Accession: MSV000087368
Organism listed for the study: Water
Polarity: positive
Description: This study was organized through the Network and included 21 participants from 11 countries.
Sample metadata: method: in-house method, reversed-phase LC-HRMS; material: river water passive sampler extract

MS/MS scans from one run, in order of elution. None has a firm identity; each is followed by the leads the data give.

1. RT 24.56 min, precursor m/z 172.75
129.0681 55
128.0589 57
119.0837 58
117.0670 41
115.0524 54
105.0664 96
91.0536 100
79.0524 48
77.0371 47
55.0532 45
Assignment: Unknown.

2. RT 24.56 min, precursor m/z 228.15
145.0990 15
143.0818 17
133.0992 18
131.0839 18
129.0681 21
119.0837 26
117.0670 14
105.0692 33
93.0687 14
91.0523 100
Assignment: No confident match or formula.

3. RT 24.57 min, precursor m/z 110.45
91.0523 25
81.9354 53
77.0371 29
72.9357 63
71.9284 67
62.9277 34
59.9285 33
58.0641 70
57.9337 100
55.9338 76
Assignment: No annotation.

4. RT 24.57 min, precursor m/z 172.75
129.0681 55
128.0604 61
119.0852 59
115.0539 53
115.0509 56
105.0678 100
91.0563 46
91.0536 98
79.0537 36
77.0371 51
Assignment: No annotation.

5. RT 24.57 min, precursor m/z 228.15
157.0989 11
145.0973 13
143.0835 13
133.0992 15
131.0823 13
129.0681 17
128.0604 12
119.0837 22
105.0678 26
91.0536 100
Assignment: Not annotated.

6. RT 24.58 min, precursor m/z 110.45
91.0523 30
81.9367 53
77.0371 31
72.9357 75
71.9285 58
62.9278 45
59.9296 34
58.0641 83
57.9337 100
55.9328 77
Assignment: No confident match or formula.

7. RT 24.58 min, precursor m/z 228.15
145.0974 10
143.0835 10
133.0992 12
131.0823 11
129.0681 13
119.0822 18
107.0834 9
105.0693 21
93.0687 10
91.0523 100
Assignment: No annotation.

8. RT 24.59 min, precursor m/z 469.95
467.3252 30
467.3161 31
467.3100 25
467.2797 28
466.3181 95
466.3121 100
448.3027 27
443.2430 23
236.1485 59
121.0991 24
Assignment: No annotation.

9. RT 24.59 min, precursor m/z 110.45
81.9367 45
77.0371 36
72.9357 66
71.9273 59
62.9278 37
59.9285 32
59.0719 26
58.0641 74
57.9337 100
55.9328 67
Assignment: No annotation.

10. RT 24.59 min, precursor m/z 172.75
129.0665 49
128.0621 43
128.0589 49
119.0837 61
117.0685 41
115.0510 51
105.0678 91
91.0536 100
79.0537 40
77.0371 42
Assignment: Unassigned.

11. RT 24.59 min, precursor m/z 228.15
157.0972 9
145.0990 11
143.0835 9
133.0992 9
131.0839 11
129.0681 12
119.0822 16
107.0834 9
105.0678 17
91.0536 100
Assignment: Unassigned.

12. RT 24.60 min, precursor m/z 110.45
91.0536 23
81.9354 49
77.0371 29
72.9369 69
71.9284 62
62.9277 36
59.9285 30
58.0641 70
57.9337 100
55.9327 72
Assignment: Unknown.

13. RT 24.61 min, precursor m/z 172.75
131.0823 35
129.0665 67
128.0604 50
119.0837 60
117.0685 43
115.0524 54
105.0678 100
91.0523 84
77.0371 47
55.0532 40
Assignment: Not annotated.

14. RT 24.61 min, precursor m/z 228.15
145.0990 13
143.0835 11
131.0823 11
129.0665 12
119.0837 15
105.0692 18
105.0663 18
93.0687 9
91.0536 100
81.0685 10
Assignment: Unknown.

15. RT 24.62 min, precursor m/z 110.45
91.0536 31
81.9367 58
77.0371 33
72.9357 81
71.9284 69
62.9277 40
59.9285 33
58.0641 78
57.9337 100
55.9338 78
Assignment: Not annotated.

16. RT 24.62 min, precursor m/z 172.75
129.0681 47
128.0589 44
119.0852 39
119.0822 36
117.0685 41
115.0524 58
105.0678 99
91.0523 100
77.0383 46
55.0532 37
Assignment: No confident match or formula.

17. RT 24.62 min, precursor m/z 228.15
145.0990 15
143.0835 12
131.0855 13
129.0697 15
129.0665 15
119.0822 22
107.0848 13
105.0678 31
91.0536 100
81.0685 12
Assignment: By mass alone: 129.0697 C10H9+.

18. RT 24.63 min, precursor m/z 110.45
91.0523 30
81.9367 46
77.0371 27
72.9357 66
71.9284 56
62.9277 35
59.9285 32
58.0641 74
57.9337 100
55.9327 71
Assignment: Not annotated.

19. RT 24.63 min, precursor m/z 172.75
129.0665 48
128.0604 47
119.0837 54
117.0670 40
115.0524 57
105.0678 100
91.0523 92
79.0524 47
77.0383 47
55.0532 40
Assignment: Not annotated.

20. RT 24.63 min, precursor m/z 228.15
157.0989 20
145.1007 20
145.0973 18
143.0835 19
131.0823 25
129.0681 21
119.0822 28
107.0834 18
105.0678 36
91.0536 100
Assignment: No confident match or formula.

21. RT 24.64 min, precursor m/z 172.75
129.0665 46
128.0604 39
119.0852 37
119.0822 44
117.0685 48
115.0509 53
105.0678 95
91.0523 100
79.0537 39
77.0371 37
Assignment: Unassigned.

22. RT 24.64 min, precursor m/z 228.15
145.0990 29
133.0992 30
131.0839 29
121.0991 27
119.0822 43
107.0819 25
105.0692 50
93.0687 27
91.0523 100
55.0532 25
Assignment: By mass alone: 107.0819 C3H11N2O2+.

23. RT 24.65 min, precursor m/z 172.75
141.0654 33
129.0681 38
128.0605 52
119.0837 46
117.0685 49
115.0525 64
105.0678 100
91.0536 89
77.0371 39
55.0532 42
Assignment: No confident match or formula.

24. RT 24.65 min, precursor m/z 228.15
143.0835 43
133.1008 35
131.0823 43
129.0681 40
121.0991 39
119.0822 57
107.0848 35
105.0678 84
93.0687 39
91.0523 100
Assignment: Not annotated.

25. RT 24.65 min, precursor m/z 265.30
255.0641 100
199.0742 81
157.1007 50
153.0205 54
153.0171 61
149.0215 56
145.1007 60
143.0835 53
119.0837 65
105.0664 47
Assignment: Not annotated.

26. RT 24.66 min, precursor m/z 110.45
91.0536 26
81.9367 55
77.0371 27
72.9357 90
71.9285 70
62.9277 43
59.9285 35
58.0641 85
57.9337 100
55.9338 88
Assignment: No annotation.

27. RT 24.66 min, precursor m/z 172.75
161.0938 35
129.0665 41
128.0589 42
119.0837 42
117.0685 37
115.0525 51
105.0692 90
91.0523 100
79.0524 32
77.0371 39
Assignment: Not annotated.

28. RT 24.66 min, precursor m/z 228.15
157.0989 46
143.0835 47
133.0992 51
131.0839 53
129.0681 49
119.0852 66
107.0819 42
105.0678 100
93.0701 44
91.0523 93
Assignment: By mass alone: 119.0852 C9H11+, 107.0819 C3H11N2O2+, 93.0701 C7H9+.

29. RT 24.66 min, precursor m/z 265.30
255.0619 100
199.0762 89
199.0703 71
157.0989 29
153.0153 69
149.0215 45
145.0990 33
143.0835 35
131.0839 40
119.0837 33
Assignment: Not annotated.

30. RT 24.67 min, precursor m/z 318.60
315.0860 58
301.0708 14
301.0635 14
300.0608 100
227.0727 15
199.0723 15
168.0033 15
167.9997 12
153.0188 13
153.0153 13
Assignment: Unknown.

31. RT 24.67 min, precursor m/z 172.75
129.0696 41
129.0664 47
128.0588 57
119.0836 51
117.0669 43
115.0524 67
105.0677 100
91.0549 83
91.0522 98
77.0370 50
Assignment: No confident match or formula.

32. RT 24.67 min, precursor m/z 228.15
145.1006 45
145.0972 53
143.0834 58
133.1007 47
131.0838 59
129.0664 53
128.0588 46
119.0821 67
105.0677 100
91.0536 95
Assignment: Unknown.

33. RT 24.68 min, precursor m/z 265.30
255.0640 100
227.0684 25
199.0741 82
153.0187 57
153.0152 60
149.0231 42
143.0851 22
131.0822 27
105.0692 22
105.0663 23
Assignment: No confident match or formula.

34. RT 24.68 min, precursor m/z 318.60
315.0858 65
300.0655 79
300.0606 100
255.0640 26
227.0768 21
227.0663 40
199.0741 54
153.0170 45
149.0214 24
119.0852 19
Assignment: Not annotated.
